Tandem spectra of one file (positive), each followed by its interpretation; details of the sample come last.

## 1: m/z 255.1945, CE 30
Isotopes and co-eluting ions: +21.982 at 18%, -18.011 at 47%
(237.1867, 49) = C15H25O2+
(219.1748, 22) = C15H23O+
(195.1374, 100)
(191.1783, 34)
(177.1646, 23) = C13H21+
(161.0966, 80)
(137.0964, 19) = C9H13O+
(135.1175, 21) = C10H15+
(121.1009, 29) = C9H13+
(109.1012, 51) = C8H13+
(107.0859, 23) = C8H11+
(95.0862, 40) = C7H11+
(73.0401, 29)
(57.0709, 24) = C4H9+
Annotation: Likely formula C15H26O3 ([M+H]+, ion C15H27O3+). RT = 771 s

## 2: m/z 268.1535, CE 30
(169.0870, 6) = C9H13O3+
(136.0622, 100)
(123.0803, 10) = C8H11O+
(121.1010, 8) = C9H13+
(109.1015, 19) = C8H13+
(99.0808, 5) = C6H11O+
(97.1017, 10) = C7H13+
(95.0861, 27) = C7H11+
(85.0653, 5) = C5H9O+
(83.0864, 20) = C6H11+
(81.0707, 14) = C6H9+
(71.0448, 10)
(69.0707, 11) = C5H9+
(57.0709, 11) = C4H9+
Annotation: Ion formula probably C14H22NO4+. RT = 769 s

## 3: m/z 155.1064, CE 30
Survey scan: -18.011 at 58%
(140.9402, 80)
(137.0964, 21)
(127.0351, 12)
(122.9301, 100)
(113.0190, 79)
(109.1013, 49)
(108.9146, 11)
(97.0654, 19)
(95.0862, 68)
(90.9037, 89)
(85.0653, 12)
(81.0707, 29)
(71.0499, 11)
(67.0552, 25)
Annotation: Likely formula C9H14O2 ([M+H]+, ion C9H15O2+). Some main peaks are unassigned, so the spectrum may be mixed. RT = 767 s

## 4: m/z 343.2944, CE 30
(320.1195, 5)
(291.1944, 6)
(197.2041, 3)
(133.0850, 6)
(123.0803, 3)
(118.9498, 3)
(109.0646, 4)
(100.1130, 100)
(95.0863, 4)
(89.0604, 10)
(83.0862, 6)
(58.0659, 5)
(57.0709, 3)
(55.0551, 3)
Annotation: Formula candidates: C19H39N2O3+ (56% of fragment height). Under C19H39N2O3+: fragment formulas: 100.1130 C6H14N+, 95.0863 C7H11+, 83.0862 C6H11+, 58.0659 C3H8N+. RT = 774 s

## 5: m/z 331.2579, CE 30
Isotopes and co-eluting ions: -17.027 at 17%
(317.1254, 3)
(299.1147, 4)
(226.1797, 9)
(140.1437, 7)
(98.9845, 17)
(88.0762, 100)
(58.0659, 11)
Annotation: Formula candidates: C17H35N2O4+ (54% of fragment height). Low-mass fragments fit 140.1437 C9H18N+, 88.0762 C4H10NO+, 58.0659 C3H8N+. RT = 771 s

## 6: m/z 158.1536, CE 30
(158.1549, 100) = C9H20NO+ precursor
(125.9864, 1)
(114.0554, 5)
(102.9707, 1)
(102.0914, 18) = C5H12NO+
(84.9605, 21)
(73.0402, 1)
(72.0452, 10) = C3H6NO+
(69.0706, 1)
(57.0709, 4) = C4H9+
Annotation: Likely formula C9H19NO ([M+H]+, ion C9H20NO+). RT = 776 s.
Ranked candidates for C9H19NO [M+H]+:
N,N-dimethylheptanamide, CCCCCCC(=O)N(C)C, p=0.06
N,N-dibutylformamide, CCCCN(C=O)CCCC, p=0.05
other, p=0.89

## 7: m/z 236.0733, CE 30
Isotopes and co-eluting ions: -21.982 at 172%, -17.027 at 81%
(219.0479, 100) = C12H11O2S+
(191.1434, 17)
(179.1061, 37)
(177.0908, 28) = C11H13O2+
(176.1159, 19)
(175.1115, 91)
(165.0907, 25) = C10H13O2+
(161.0966, 19) = C11H13O+
(149.0594, 33) = C9H9O2+
(141.0008, 28) = C6H5O2S+
(137.0964, 21) = C9H13O+
(113.0602, 21) = C6H9O2+
(86.0970, 92)
(57.0708, 49) = C4H9+
Annotation: Likely formula C12H10O2S ([M+NH4]+, ion C12H14NO2S+). A better scan would help confirm this. RT = 767 s.
Ranked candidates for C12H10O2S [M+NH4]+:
Diphenylsulfone, O=S(=O)(c1ccccc1)c1ccccc1, p=0.12
(3-methoxythiophen-2-yl)-phenylmethanone, COc1ccsc1C(=O)c1ccccc1, p=0.03
other, p=0.85

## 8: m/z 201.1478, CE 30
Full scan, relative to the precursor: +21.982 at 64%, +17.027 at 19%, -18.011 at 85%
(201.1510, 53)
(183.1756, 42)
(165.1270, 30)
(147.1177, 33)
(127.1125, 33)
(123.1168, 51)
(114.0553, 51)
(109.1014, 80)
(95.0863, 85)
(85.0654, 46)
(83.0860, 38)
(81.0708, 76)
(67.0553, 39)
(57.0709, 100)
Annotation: Losses from the precursor: 2 H2O to 165.1270, 3 H2O to 147.1177. Low-mass fragments fit 127.1125 C8H15O+, 123.1168 C9H15+, 109.1014 C8H13+, 95.0863 C7H11+, 85.0654 C5H9O+, 83.0860 C6H11+, 81.0708 C6H9+. RT = 775 s

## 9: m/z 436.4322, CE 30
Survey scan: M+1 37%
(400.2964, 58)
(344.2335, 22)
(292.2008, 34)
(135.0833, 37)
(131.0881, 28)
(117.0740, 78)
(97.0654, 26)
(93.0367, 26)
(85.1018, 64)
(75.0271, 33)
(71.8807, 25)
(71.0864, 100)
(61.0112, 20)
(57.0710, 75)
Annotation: Low-mass fragments fit 97.0654 C6H9O+, 85.1018 C6H13+, 71.0864 C5H11+. RT = 766 s

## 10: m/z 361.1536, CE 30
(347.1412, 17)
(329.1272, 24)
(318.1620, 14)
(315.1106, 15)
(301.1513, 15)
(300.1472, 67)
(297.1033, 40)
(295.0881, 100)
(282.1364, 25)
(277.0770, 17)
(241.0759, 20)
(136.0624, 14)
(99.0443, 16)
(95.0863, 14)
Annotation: Formula candidates: C22H21N2O3+ (59% of fragment height). Top candidate: [M+H]+ of C22H20N2O3. Under C22H21N2O3+: fragment formulas: 347.1412 C21H19N2O3+, 297.1033 C20H13N2O+, 295.0881 C20H11N2O+, 241.0759 C17H9N2+, 99.0443 C5H7O2+, 95.0863 C7H11+. RT = 774 s

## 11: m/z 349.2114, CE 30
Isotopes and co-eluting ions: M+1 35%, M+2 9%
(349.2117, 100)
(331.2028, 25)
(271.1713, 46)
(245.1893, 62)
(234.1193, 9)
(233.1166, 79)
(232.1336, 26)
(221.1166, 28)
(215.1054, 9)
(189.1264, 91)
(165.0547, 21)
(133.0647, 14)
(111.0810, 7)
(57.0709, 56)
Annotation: Losses from the precursor: H2O to 331.2028. Low-mass fragments fit 111.0810 C7H11O+. RT = 774 s

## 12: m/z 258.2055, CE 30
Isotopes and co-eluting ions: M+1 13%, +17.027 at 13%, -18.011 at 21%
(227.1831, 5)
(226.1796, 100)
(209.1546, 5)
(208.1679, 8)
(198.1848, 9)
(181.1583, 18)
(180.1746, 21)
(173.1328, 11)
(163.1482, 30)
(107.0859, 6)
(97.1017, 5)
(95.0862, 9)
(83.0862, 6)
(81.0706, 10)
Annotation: Likely formula C14H27NO3 ([M+H]+, ion C14H28NO3+). RT = 770 s

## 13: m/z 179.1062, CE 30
(165.0947, 4)
(161.0966, 6) = C11H13O+
(151.0749, 50) = C9H11O2+
(137.0964, 7) = C9H13O+
(133.0646, 8) = C9H9O+
(132.9584, 4)
(121.1010, 6) = C9H13+
(116.9524, 5)
(116.0532, 7)
(109.0323, 11)
(95.0862, 4)
(91.0551, 4)
(88.0221, 15)
(57.0346, 100) = C3H5O+
Annotation: Ion formula probably C11H15O2+. The call may need more than this one scan. RT = 768 s.
Ranked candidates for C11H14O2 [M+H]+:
1-(4-ethoxyphenyl)propan-1-one, CCOc1ccc(C(=O)CC)cc1, p=0.33
other, p=0.67

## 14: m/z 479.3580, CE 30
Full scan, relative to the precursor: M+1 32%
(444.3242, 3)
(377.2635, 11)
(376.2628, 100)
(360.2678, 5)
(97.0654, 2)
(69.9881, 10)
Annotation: Formula candidates: C26H47N4O4+ (62% of fragment height); C25H51O8+ (56% of fragment height). RT = 772 s

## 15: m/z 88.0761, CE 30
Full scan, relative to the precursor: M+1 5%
(88.0762, 100) = C4H10NO+ precursor
(72.9988, 3)
(70.0657, 25) = C4H8N+
(69.0707, 1)
(68.0504, 1)
(60.0818, 1)
(56.0502, 1) = C3H6N+
Annotation: The ion is C4H10NO+. RT = 776 s.
Ranked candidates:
Diethanolamine, OCCNCCO as [M+H-H2O]+, p=0.28
1,2-dimethylaziridin-2-ol, CN1CC1(C)O as [M+H]+, p=0.05
2-(1-Aziridinyl)ethanol, OCCN1CC1 as [M+H]+, p=0.04
other, p=0.63

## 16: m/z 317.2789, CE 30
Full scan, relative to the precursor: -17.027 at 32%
(75.1005, 2)
(74.0971, 100) = C4H12N+
Annotation: Ion formula probably C17H37N2O3+. RT = 771 s

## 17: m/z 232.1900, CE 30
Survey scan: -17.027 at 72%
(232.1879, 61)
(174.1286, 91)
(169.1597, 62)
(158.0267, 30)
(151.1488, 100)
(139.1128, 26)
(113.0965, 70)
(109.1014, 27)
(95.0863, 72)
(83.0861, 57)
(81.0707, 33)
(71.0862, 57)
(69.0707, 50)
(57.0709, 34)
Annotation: Low-mass fragments fit 169.1597 C11H21O+, 113.0965 C7H13O+, 83.0861 C6H11+, 71.0862 C5H11+, 69.0707 C5H9+. RT = 775 s

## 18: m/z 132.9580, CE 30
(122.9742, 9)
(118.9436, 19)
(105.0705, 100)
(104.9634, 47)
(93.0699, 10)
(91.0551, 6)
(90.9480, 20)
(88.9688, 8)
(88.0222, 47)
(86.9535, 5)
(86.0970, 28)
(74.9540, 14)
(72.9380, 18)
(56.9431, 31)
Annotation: Reads as inorganic or metal-containing ion. A better scan would help confirm this. The spectrum may be mixed. RT = 768 s

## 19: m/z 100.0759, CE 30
(100.0760, 100) = C5H10NO+ precursor
(83.0862, 10)
(82.0656, 1) = C5H8N+
(72.0452, 2) = C3H6NO+
(70.9506, 2)
(69.0342, 2) = C4H5O+
(59.0502, 1) = C3H7O+
(58.0295, 3) = C2H4NO+
(56.0502, 2) = C3H6N+
(55.0551, 5) = C4H7+
Annotation: Ion formula probably C5H10NO+. RT = 767 s

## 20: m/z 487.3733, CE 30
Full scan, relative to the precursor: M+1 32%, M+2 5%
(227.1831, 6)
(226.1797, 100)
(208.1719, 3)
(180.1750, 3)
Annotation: The ion is C26H51N2O6+. Another ion of the same compound would help confirm this. RT = 772 s

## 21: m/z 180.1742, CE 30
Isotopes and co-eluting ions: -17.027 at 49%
(180.1748, 100) = C12H22N+ precursor
(163.1484, 11) = C12H19+
(151.0749, 4)
(124.1124, 2) = C8H14N+
(121.1010, 5) = C9H13+
(116.9861, 2)
(107.0860, 5) = C8H11+
(97.1018, 3) = C7H13+
(95.0863, 4) = C7H11+
(93.0708, 3) = C7H9+
(84.9605, 14)
(83.0863, 4) = C6H11+
(81.0708, 4) = C6H9+
(57.0346, 10)
Annotation: The ion is C12H22N+. Possibly formed in the source. RT = 773 s

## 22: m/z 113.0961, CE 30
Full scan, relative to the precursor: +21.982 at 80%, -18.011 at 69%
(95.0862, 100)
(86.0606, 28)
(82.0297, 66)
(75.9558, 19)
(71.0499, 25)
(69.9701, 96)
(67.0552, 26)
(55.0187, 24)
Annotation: Likely formula C7H12O ([M+H]+, ion C7H13O+). RT = 776 s

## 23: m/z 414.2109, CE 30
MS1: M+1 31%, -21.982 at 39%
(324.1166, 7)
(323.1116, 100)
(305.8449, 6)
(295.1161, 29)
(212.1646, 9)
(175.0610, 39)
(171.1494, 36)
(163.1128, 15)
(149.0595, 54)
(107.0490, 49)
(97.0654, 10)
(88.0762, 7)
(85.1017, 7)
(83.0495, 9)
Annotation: Low-mass fragments fit 163.1128 C11H15O+, 97.0654 C6H9O+, 88.0762 C4H10NO+, 85.1017 C6H13+, 83.0495 C5H7O+. RT = 772 s

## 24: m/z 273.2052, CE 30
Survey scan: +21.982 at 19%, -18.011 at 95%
(259.1909, 46) = C14H27O4+
(209.1544, 12) = C13H21O2+
(195.1375, 25)
(181.1580, 54)
(173.1325, 44) = C13H17+
(163.1482, 100) = C12H19+
(121.1012, 15) = C9H13+
(111.0808, 14) = C7H11O+
(109.1014, 14) = C8H13+
(107.0859, 21) = C8H11+
(97.1016, 13) = C7H13+
(95.0862, 24) = C7H11+
(83.0860, 18) = C6H11+
(81.0706, 32) = C6H9+
Annotation: Likely formula C15H28O4 ([M+H]+, ion C15H29O4+). RT = 771 s.
Ranked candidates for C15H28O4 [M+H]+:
Dimethyl brassylate, COC(=O)CCCCCCCCCCCC(=O)OC, p=0.15
other, p=0.85

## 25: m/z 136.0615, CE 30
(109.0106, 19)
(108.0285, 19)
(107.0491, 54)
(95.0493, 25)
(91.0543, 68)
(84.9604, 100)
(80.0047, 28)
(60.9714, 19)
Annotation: Ion formula probably C5H6N5+. RT = 772 s

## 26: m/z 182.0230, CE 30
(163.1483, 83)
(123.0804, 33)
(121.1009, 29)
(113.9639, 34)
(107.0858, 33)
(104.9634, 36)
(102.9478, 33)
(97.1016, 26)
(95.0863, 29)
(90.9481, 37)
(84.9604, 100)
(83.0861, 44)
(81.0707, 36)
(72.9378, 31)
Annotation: Unassigned. RT = 772 s

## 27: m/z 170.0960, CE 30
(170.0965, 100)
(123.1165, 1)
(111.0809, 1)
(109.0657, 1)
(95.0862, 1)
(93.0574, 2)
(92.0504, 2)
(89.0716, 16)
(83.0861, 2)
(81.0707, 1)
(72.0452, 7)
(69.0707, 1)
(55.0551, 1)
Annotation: The ion is C12H12N+. RT = 773 s

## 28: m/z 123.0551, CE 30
(123.0557, 100) = C6H7N2O+ precursor
(108.1298, 2)
(96.0450, 3) = C5H6NO+
(95.0862, 1)
(90.9037, 2)
(81.0707, 2)
(80.0503, 9) = C5H6N+
(79.0549, 3)
(67.0552, 2) = C5H7+
(51.0340, 1)
Annotation: Likely Nicotinamide, NC(=O)c1cccnc1 (C6H6N2O, [M+H]+). Class: Pyridines and derivatives. RT = 774 s.
Ranked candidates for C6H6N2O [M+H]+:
Nicotinamide, NC(=O)c1cccnc1, p=0.88
Isonicotinamide, NC(=O)c1ccncc1, p=0.06
other, p=0.06

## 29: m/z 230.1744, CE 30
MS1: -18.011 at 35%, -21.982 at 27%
(212.1640, 100)
(198.1477, 22)
(171.1174, 22)
(166.1581, 21)
(158.0267, 24)
(151.1489, 23) = C11H19+
(149.1319, 27)
(135.1175, 20) = C10H15+
(97.0654, 22) = C6H9O+
(95.0863, 30) = C7H11+
(88.0762, 24) = C4H10NO+
(83.0862, 23) = C6H11+
(81.0707, 22) = C6H9+
(58.0659, 26) = C3H8N+
Annotation: The ion is C12H24NO3+. RT = 764 s

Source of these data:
Organism: Homo sapiens
Instrument: Agilent 6545 QTOF
Material: breast cancer cells
Extract: 80% methanol
Strain: MDA-MB-231
Genotype: control (empty vector)
Run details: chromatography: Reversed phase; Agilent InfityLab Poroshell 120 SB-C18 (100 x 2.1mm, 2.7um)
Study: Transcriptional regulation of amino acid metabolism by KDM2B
